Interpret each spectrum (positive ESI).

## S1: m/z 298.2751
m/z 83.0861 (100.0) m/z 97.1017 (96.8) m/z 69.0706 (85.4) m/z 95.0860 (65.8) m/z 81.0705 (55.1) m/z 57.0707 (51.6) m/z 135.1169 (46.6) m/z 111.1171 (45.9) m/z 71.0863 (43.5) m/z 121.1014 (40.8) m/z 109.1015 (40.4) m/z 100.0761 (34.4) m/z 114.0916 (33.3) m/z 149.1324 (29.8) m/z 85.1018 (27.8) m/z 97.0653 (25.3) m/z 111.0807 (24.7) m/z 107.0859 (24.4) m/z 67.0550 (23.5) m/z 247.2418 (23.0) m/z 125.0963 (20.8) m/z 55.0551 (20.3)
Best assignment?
Small ions: 125.0963 C8H13O+, 114.0916 C6H12NO+, 111.1171 C8H15+, 111.0807 C7H11O+, 109.1015 C8H13+, 100.0761 C5H10NO+, 97.1017 C7H13+, 97.0653 C6H9O+, 95.0860 C7H11+, 85.1018 C6H13+, 83.0861 C6H11+, 81.0705 C6H9+, 71.0863 C5H11+, 69.0706 C5H9+, 67.0550 C5H7+, 57.0707 C4H9+. Retention time: 36.7 min.

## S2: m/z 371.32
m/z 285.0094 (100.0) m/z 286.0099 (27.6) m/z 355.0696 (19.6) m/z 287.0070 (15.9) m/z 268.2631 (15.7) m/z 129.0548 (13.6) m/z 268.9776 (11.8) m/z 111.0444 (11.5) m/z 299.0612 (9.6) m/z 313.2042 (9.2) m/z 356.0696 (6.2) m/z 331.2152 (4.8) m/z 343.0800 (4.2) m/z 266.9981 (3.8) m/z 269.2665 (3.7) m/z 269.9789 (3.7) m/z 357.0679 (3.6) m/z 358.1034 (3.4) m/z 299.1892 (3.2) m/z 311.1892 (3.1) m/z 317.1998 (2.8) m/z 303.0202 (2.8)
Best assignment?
Small ions: 129.0548 C6H9O3+, 111.0444 C6H7O2+. Retention time: 36.7 min.

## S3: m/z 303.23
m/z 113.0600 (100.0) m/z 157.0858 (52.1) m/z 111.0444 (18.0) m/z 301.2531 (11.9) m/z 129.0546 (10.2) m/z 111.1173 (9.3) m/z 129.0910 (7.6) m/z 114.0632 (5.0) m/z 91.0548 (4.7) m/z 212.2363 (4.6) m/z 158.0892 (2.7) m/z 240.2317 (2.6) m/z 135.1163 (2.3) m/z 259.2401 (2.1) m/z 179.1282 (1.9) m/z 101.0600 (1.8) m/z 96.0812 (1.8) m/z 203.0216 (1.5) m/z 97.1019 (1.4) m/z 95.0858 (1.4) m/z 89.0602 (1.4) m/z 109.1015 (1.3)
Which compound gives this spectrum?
Small ions: 113.0600 C6H9O2+, 111.1173 C8H15+, 111.0444 C6H7O2+. Retention time: 36.8 min.

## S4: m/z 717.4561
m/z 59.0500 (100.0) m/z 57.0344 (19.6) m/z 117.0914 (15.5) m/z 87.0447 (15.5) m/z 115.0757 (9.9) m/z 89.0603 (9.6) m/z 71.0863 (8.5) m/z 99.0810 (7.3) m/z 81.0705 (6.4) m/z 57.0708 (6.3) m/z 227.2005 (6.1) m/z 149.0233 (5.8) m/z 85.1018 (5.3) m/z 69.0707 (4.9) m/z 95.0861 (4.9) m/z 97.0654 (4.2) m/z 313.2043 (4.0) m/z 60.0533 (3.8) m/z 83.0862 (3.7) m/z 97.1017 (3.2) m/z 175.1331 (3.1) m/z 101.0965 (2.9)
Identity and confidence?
Small ions: 117.0914 C6H13O2+, 115.0757 C6H11O2+, 99.0810 C6H11O+, 89.0603 C4H9O2+, 87.0447 C4H7O2+, 85.1018 C6H13+, 81.0705 C6H9+, 71.0863 C5H11+, 59.0500 C3H7O+. Retention time: 36.8 min.

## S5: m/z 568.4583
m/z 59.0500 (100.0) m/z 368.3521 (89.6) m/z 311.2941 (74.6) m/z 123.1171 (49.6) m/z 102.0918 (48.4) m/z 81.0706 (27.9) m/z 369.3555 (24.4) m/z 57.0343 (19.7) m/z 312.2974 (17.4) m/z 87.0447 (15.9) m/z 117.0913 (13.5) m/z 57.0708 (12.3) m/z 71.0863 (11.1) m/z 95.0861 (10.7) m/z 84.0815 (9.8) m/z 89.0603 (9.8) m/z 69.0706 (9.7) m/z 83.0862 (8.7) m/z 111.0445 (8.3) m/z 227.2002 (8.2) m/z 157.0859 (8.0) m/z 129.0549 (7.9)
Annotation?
Small ions: 129.0549 C6H9O3+, 123.1171 C9H15+, 117.0913 C6H13O2+, 111.0445 C6H7O2+, 102.0918 C5H12NO+, 95.0861 C7H11+, 89.0603 C4H9O2+, 87.0447 C4H7O2+, 84.0815 C5H10N+, 83.0862 C6H11+, 81.0706 C6H9+, 71.0863 C5H11+, 69.0706 C5H9+, 59.0500 C3H7O+, 57.0343 C3H5O+. Retention time: 36.8 min.

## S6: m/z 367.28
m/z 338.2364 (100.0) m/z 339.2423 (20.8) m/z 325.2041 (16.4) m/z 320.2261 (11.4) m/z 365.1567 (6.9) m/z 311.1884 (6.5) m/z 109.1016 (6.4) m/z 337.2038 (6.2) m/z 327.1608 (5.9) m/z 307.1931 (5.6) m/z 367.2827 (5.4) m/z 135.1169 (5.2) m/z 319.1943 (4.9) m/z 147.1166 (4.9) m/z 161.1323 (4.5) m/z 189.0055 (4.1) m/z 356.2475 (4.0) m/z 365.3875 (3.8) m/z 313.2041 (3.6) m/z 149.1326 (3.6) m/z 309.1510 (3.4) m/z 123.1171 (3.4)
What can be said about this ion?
Small ions: 135.1169 C10H15+, 109.1016 C8H13+. Retention time: 36.8 min.

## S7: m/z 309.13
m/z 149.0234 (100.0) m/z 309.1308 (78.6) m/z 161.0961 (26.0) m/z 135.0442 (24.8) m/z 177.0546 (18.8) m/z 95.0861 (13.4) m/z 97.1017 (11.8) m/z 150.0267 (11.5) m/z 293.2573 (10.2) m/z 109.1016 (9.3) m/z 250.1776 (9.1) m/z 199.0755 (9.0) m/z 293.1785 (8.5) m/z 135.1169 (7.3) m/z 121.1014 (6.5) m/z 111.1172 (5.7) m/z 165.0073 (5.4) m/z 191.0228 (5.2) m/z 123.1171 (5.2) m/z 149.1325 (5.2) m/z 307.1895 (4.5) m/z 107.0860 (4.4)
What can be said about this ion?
Small ions: 149.1325 C11H17+, 135.1169 C10H15+, 123.1171 C9H15+, 121.1014 C9H13+, 111.1172 C8H15+, 109.1016 C8H13+, 97.1017 C7H13+, 95.0861 C7H11+. Retention time: 36.8 min.

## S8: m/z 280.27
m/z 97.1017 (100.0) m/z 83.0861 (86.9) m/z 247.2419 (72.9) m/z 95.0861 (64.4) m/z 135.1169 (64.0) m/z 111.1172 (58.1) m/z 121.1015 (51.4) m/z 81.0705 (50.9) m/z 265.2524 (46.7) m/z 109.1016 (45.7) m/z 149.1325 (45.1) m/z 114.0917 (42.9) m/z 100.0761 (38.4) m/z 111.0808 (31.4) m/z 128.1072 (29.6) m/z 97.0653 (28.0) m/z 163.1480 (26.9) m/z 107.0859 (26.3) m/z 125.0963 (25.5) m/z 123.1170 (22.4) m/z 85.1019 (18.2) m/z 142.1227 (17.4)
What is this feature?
Not annotated. Retention time: 36.8 min.

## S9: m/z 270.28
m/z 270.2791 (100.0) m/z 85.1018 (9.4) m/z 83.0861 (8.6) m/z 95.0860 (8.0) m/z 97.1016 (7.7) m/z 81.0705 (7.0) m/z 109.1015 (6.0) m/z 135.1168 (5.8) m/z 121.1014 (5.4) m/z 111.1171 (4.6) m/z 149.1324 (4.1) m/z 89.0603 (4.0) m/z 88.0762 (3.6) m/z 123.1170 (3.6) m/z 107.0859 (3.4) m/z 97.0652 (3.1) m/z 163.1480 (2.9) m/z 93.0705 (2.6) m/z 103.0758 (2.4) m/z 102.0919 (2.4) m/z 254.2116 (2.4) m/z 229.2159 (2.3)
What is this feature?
Small ions: 111.1171 C8H15+, 102.0919 C5H12NO+, 97.1016 C7H13+, 88.0762 C4H10NO+, 85.1018 C6H13+, 83.0861 C6H11+. Retention time: 36.8 min.

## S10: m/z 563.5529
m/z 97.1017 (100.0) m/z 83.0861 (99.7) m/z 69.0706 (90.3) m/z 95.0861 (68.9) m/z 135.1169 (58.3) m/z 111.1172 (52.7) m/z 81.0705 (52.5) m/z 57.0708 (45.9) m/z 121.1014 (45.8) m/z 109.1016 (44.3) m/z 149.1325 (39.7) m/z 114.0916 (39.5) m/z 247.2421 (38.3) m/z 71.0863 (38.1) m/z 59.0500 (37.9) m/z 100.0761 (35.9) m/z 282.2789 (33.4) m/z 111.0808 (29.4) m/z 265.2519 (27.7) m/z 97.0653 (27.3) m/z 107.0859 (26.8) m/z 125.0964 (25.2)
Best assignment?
Small ions: 149.1325 C11H17+, 135.1169 C10H15+, 125.0964 C8H13O+, 121.1014 C9H13+, 114.0916 C6H12NO+, 111.1172 C8H15+, 111.0808 C7H11O+, 109.1016 C8H13+, 107.0859 C8H11+, 100.0761 C5H10NO+, 97.1017 C7H13+, 97.0653 C6H9O+, 95.0861 C7H11+, 83.0861 C6H11+, 81.0705 C6H9+, 71.0863 C5H11+, 69.0706 C5H9+, 59.0500 C3H7O+. Retention time: 36.9 min.

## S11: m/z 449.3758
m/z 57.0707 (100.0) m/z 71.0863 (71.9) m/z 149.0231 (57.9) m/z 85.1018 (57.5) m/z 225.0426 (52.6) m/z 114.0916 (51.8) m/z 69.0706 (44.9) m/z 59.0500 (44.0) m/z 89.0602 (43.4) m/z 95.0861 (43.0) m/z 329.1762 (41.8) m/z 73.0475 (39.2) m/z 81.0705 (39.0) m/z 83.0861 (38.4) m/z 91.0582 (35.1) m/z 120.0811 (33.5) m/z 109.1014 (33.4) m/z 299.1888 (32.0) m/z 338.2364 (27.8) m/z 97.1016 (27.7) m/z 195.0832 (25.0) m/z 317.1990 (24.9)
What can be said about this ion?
Small ions: 120.0811 C8H10N+, 114.0916 C6H12NO+, 109.1014 C8H13+, 97.1016 C7H13+, 95.0861 C7H11+, 89.0602 C4H9O2+, 85.1018 C6H13+, 83.0861 C6H11+, 81.0705 C6H9+, 71.0863 C5H11+, 69.0706 C5H9+, 59.0500 C3H7O+, 57.0707 C4H9+. Often a marker: 120.0811 (phenylalanine immonium), 89.0602 (polyethylene glycol unit); isomers are possible. Retention time: 36.9 min.

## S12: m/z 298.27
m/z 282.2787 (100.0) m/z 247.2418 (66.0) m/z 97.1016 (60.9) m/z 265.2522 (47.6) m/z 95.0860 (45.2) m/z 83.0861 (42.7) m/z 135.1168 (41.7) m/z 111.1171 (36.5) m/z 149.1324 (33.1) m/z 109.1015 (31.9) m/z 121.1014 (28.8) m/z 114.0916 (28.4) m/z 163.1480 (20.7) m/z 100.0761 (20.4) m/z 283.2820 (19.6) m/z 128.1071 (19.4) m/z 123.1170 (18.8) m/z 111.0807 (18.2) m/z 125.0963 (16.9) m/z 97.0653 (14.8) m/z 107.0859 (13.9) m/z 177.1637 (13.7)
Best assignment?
Small ions: 97.1016 C7H13+, 97.0653 C6H9O+, 95.0860 C7H11+, 83.0861 C6H11+. Retention time: 36.9 min.

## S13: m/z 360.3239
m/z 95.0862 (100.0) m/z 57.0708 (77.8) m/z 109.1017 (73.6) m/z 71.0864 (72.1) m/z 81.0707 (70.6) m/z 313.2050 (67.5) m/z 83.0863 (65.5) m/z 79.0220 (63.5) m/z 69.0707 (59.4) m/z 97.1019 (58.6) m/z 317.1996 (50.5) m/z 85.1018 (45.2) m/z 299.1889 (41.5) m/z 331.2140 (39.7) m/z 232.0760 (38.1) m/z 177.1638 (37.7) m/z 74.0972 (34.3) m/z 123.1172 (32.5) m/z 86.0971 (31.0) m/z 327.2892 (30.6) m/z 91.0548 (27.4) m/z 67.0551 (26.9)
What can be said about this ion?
Small ions: 123.1172 C9H15+, 109.1017 C8H13+, 97.1019 C7H13+, 95.0862 C7H11+, 91.0548 C7H7+, 86.0971 C5H12N+, 85.1018 C6H13+, 83.0863 C6H11+, 81.0707 C6H9+, 74.0972 C4H12N+, 71.0864 C5H11+, 69.0707 C5H9+, 67.0551 C5H7+. Often a marker: 91.0548 (benzyl or tropylium), 86.0971 (leucine or isoleucine immonium); isomers are possible. Retention time: 36.9 min.

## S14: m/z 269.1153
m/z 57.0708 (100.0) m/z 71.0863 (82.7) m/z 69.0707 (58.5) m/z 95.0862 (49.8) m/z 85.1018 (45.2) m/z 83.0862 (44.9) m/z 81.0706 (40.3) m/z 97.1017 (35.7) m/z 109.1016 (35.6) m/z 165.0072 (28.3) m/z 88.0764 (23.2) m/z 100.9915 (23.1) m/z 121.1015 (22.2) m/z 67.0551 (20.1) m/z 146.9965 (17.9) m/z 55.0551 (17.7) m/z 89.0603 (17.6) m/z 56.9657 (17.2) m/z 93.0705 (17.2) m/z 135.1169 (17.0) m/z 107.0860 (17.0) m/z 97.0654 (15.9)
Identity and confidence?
Small ions: 135.1169 C10H15+, 121.1015 C9H13+, 109.1016 C8H13+, 107.0860 C8H11+, 97.1017 C7H13+, 97.0654 C6H9O+, 95.0862 C7H11+, 93.0705 C7H9+, 89.0603 C4H9O2+, 88.0764 C4H10NO+, 85.1018 C6H13+, 83.0862 C6H11+, 81.0706 C6H9+, 71.0863 C5H11+, 69.0707 C5H9+, 67.0551 C5H7+. Often a marker: 89.0603 (polyethylene glycol unit); isomers are possible. Retention time: 36.9 min.

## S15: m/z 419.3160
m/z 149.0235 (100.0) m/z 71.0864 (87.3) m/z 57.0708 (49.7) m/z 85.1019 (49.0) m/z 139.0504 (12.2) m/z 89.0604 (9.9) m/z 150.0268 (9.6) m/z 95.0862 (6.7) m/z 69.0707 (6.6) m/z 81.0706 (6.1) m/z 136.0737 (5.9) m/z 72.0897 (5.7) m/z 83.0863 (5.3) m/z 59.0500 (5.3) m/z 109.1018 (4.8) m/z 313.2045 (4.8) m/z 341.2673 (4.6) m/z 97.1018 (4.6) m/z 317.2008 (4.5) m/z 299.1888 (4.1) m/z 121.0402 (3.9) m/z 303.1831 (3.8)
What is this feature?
Small ions: 139.0504 C6H7N2O2+, 95.0862 C7H11+, 89.0604 C4H9O2+, 85.1019 C6H13+, 83.0863 C6H11+, 81.0706 C6H9+, 71.0864 C5H11+, 69.0707 C5H9+. Retention time: 37.0 min.

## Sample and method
Organism: Theonella swinhoei
Acquired on: Q Exactive
Preparation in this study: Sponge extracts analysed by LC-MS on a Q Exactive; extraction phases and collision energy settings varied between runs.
Project: Theonella swinhoei (white chemotype)
Accession: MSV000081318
